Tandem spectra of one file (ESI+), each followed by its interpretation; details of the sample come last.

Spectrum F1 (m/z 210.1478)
55.0536;28% (C4H7+),
56.0476;9%,
67.0551;9%,
83.0835;19%,
93.0673;5%,
98.0931;7%,
100.0725;24%,
100.1108;19% (C6H14N+),
111.0426;24% (C6H7O2+),
112.0722;9%,
112.0866;3%,
126.0921;6%,
128.0681;14%,
137.0594;4% (C8H9O2+),
140.0729;8%,
165.1239;3%,
182.1534;100% (C11H20NO+),
182.2240;2%,
183.1928;2%,
193.8306;1%,
210.1494;10% (C12H20NO2+ precursor)
-> The ion is C12H20NO2+. This scan alone may not settle the call. RT 11.1 min.

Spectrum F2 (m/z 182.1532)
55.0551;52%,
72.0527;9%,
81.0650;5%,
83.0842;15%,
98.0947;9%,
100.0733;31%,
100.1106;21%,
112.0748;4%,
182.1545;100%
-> C11H20NO+; most likely C11H19NO as [M+H]+. No structure assigned. RT 11.1 min.

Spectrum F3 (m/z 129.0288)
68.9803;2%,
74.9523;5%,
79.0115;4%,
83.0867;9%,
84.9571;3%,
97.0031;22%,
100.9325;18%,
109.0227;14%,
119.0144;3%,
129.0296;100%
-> Reads as inorganic or metal-containing ion. This scan alone may not settle the call. RT 11.2 min.

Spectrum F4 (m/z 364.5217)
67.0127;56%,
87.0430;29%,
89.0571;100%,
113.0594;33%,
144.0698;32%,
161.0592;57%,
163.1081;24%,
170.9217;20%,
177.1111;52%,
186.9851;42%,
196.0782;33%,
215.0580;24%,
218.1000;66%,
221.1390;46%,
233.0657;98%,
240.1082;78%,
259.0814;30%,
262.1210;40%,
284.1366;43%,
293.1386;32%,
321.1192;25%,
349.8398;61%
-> Unknown. RT 11.3 min.

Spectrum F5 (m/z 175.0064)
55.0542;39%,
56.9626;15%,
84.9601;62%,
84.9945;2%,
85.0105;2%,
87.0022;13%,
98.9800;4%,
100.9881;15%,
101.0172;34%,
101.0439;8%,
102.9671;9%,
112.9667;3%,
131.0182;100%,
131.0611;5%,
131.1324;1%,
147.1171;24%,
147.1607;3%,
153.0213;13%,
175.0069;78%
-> Unassigned. RT 11.3 min.

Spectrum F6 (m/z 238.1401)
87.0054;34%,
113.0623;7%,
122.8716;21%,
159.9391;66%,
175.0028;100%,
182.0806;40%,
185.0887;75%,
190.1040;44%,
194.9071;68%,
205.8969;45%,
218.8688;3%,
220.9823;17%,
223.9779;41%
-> The ion is C11H21NNaO3+. This ion alone may not settle the call. Much of the strong signal is not assigned to this ion. RT 11.3 min.

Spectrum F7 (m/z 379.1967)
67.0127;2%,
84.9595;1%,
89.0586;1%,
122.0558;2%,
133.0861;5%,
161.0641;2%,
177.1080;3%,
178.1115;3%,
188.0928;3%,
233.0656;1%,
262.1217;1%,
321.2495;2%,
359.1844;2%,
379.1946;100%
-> Unassigned. RT 11.3 min.

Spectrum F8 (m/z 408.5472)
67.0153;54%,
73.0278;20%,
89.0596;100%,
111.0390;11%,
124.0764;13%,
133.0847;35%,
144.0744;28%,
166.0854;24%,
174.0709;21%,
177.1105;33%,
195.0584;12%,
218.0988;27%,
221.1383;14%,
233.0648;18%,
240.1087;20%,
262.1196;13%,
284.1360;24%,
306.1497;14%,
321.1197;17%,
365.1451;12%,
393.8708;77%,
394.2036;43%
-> Unassigned. RT 11.5 min.

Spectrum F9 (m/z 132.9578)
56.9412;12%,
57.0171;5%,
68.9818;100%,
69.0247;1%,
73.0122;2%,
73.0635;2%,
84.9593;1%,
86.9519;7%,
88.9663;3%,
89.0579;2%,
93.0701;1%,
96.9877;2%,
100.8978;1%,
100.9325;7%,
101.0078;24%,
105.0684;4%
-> Reads as inorganic or metal-containing ion. RT 11.6 min.

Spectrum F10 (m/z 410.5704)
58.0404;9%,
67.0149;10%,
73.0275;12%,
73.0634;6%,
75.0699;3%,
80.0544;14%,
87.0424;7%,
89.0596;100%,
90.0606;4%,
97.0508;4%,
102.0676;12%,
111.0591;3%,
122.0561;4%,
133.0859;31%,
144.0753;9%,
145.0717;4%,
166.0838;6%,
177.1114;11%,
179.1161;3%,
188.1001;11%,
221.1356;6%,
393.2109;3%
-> No annotation. RT 11.6 min.

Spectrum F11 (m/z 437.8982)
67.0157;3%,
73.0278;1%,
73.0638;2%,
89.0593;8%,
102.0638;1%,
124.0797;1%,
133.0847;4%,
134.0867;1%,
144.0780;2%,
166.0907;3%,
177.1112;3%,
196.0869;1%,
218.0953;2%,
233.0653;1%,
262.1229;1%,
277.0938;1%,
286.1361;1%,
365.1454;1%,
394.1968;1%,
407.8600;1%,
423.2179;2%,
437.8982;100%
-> No annotation. RT 11.7 min.

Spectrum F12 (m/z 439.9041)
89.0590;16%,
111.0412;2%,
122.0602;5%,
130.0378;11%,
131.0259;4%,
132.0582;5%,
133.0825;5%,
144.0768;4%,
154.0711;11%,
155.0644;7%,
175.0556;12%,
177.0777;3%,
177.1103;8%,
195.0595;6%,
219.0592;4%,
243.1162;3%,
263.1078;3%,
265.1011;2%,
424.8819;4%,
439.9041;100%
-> Unassigned. RT 11.7 min.

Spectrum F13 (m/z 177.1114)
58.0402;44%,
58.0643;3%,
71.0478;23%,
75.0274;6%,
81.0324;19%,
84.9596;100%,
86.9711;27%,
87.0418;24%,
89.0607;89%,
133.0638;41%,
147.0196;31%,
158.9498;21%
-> The ion is C8H17O4+. Much of the strong signal is not assigned to this ion. RT 11.8 min.

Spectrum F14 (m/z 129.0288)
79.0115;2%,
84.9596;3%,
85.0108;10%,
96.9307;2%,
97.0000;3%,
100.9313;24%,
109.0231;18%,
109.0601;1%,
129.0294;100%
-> Reads as inorganic or metal-containing ion. RT 11.8 min.

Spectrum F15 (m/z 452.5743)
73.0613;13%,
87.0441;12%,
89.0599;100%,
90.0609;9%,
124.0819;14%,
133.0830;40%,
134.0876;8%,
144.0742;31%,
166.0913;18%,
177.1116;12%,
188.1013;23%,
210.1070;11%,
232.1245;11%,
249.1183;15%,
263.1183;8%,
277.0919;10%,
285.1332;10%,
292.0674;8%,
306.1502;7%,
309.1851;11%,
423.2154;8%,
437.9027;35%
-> No confident match or formula. RT 11.8 min.

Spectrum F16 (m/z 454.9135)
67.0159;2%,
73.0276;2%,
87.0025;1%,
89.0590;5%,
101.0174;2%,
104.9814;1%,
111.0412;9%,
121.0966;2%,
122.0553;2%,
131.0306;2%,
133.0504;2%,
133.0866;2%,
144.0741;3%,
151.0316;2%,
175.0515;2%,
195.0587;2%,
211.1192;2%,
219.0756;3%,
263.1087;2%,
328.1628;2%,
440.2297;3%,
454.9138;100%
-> No annotation. RT 11.8 min.

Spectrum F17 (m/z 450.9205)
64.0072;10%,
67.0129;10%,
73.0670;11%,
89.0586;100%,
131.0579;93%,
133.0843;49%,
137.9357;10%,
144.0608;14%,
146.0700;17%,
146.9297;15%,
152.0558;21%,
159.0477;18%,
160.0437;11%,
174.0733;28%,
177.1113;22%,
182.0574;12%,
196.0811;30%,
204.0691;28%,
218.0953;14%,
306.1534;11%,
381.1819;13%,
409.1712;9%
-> Unassigned. RT 11.9 min.

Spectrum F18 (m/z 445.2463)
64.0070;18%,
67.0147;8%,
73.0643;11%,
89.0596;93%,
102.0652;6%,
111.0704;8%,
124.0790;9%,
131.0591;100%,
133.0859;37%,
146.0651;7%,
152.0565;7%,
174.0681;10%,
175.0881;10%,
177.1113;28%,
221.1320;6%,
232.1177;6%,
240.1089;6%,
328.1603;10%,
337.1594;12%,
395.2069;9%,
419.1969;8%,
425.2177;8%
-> Unassigned. RT 11.9 min.

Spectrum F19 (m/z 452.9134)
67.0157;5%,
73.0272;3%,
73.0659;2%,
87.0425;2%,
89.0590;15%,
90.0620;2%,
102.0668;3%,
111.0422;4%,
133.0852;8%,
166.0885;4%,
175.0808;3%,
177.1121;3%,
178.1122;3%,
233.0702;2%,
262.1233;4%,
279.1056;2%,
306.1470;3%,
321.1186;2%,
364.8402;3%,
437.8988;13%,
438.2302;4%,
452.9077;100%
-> Not annotated. RT 11.9 min.

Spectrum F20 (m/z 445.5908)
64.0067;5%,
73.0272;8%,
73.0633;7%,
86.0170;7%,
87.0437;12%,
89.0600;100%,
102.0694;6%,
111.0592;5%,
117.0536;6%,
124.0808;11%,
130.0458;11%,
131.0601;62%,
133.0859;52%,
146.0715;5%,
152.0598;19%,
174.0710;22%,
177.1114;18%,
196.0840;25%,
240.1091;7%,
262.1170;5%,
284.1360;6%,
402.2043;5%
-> No annotation. RT 11.9 min.

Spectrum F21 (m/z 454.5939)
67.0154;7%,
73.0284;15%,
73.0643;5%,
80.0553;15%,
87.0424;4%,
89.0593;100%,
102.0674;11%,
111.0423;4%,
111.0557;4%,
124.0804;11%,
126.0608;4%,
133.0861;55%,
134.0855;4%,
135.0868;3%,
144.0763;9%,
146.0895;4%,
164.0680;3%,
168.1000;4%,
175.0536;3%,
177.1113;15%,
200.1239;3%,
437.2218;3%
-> No confident match or formula. RT 11.9 min.

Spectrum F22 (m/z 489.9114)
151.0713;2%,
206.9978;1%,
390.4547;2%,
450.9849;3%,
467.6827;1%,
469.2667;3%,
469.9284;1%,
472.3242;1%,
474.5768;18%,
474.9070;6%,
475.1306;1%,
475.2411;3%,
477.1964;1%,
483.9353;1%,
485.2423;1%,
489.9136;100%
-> Reads as inorganic or metal-containing ion. This scan alone may not settle the call. RT 12.0 min.

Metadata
Sample origin: Mus musculus
Mass spectrometer: 6545 Q-TOF LC/MS
Study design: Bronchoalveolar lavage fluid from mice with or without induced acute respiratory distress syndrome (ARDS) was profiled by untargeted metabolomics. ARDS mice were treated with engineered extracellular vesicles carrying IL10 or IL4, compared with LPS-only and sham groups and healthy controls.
Sample metadata: latitude and longitude as deposited: 40.00 N, 83.02 W; material: bronchoalveolar lavage fluid; health: ARDS model; treatment: sham (no EV treatment); extract: chloroform-methanol-water (1:3:1)
Dataset: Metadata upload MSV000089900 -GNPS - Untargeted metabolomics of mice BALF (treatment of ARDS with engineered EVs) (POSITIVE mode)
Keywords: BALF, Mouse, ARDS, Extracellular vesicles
